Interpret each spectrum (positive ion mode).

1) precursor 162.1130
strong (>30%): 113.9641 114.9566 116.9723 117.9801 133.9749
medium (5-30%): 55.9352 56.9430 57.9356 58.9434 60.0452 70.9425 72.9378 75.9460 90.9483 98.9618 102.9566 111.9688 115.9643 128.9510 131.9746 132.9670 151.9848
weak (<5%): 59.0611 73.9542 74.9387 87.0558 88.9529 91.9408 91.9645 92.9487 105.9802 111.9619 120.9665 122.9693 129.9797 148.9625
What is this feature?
Tentative composition C7H16NO3+. This scan alone may not settle the call. Much of the strong signal is not assigned to this ion. RT = 12 s

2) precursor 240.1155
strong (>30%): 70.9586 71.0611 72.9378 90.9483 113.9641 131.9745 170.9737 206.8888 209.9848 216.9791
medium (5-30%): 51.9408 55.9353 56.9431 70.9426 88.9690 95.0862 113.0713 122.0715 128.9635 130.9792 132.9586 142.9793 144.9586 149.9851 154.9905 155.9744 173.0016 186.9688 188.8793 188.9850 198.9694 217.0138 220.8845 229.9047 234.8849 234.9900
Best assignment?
Reads as inorganic or metal-containing ion. (p = 0.80). RT = 13 s

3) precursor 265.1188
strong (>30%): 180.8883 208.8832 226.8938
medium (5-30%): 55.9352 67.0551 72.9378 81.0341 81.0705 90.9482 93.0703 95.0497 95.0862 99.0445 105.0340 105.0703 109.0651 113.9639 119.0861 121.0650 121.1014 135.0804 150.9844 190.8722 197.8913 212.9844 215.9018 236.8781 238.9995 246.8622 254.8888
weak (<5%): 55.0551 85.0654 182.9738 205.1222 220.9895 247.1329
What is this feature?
Ion formula C13H17N2O4+; adduct and structure open. This scan alone may not settle the call. Much of the strong signal is not assigned to this ion. RT = 13 s

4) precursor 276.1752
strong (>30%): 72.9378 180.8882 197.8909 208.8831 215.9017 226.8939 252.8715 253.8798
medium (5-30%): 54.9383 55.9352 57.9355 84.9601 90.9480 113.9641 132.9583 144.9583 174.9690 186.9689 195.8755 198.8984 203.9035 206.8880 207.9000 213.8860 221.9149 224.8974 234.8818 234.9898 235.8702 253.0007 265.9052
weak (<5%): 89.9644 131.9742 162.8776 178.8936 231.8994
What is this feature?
Tentative composition C20H22N+. Much of the strong signal is not assigned to this ion. RT = 13 s

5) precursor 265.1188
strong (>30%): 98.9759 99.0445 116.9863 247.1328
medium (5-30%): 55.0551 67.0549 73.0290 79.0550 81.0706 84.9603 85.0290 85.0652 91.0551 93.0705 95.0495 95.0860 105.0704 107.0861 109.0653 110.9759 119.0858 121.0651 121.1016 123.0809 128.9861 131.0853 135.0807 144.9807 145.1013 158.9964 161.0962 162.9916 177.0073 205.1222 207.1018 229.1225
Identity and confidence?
Ion formula C13H17N2O4+; adduct and structure open. This scan alone may not settle the call. (p = 0.93). RT = 13 s.
Peak formulas, by exact mass: 55.0551 = C4H7+ | 67.0549 = C5H7+ | 73.0290 = C3H5O2+ | 79.0550 = C6H7+ | 81.0706 = C6H9+ | 85.0290 = C4H5O2+ | 85.0652 = C5H9O+ | 91.0551 = C7H7+ | 93.0705 = C7H9+ | 95.0495 = C6H7O+ | 95.0860 = C7H11+ | 99.0445 = C5H7O2+ | 105.0704 = C8H9+ | 107.0861 = C8H11+ | 109.0653 = C7H9O+ | 119.0858 = C9H11+ | 121.0651 = C8H9O+ | 131.0853 = C10H11+ | 135.0807 = C9H11O+ | 145.1013 = C11H13+ | 161.0962 = C11H13O+ | 207.1018 = C12H15O3+

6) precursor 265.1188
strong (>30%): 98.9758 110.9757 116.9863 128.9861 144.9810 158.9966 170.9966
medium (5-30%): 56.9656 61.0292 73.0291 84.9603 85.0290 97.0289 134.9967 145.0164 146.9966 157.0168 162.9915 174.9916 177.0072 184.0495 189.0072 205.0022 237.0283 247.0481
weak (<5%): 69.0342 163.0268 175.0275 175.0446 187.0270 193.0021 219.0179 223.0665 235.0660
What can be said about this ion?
Reads as calcium adduct ion (CaC7H21N4O4+). (p = 0.87). RT = 14 s

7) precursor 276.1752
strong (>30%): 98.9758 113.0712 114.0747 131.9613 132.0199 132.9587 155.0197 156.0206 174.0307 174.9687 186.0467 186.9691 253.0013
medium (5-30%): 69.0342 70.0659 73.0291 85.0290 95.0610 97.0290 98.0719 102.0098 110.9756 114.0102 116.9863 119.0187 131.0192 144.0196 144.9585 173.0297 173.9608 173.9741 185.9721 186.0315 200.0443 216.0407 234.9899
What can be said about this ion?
Reads as inorganic or metal-containing ion. This scan alone may not settle the call. (p = 0.78). RT = 14 s

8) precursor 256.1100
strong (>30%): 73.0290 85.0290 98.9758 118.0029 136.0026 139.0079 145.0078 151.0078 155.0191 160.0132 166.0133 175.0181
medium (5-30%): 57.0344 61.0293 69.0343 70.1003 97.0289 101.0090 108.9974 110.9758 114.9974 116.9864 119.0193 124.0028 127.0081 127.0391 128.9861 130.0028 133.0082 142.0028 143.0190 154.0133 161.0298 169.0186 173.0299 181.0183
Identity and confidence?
Reads as inorganic or metal-containing ion. This scan alone may not settle the call. (p = 0.78). RT = 14 s

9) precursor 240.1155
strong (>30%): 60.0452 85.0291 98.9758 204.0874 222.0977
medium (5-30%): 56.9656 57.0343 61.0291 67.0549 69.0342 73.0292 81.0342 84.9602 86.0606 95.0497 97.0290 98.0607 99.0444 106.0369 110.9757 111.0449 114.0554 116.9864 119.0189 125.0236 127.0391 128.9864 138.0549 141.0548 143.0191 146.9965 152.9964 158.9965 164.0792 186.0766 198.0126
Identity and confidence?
Reads as metal adduct ion. This scan alone may not settle the call. (p = 0.69). RT = 14 s

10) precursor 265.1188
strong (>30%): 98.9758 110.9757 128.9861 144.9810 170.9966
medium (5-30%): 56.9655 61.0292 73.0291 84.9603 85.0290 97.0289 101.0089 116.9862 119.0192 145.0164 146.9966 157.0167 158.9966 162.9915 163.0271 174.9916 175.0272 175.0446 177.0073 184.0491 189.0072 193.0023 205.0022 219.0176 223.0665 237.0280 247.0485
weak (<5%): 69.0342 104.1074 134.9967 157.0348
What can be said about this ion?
Reads as calcium adduct ion (CaC7H21N4O4+). (p = 0.87). RT = 14 s

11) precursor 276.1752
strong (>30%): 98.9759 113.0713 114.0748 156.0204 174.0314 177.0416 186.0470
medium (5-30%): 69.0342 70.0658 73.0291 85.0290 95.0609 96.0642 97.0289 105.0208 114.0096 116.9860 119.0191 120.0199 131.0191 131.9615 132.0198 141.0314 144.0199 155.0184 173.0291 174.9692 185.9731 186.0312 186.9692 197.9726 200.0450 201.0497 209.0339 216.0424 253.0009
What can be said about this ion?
Reads as inorganic or metal-containing ion. This scan alone may not settle the call. (p = 0.78). RT = 15 s

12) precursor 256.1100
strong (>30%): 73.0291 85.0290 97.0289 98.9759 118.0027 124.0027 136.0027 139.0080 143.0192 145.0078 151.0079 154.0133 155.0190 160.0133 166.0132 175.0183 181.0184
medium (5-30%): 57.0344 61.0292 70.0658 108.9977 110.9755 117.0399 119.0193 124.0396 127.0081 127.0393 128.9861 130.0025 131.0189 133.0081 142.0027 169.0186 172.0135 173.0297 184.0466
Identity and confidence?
Reads as inorganic or metal-containing ion. This scan alone may not settle the call. (p = 0.78). RT = 15 s

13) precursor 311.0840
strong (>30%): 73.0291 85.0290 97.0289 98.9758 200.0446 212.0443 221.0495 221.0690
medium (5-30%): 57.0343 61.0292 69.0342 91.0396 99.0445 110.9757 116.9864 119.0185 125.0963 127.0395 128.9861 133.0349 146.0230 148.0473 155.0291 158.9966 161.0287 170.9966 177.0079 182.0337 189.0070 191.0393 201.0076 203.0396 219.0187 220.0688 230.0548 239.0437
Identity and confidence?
Reads as calcium adduct ion (CaC10H23O6S+). (p = 0.70). RT = 15 s

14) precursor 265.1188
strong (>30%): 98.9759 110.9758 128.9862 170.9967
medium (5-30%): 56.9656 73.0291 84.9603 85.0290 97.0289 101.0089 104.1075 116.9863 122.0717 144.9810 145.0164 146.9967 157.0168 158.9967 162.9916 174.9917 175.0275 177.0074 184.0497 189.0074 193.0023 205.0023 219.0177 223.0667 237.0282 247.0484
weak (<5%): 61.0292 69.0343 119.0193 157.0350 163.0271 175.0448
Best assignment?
Reads as calcium adduct ion (CaC7H21N4O4+). (p = 0.87). RT = 15 s

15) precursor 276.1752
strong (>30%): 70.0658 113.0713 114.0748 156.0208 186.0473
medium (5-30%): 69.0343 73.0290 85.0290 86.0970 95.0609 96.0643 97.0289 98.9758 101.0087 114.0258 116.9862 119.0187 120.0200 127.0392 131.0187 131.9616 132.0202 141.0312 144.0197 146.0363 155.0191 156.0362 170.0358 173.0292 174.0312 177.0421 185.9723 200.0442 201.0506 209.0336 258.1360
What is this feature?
Reads as inorganic or metal-containing ion. This scan alone may not settle the call. (p = 0.78). RT = 15 s

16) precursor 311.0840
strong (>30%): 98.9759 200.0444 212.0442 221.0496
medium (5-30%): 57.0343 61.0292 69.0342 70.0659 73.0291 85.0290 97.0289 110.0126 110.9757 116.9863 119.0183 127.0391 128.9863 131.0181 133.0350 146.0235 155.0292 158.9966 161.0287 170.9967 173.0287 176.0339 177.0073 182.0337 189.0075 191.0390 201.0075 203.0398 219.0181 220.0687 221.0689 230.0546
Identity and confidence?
Reads as calcium adduct ion (CaC10H23O6S+). (p = 0.70). RT = 15 s

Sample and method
Source given for the study: chemicals
MS platform: Q Exactive Plus
Dose: 50 uM
Material: carnitine
Time: 45 min
Setting: Metal surface
Study: Swabbing Project Massive Documents data
Tags: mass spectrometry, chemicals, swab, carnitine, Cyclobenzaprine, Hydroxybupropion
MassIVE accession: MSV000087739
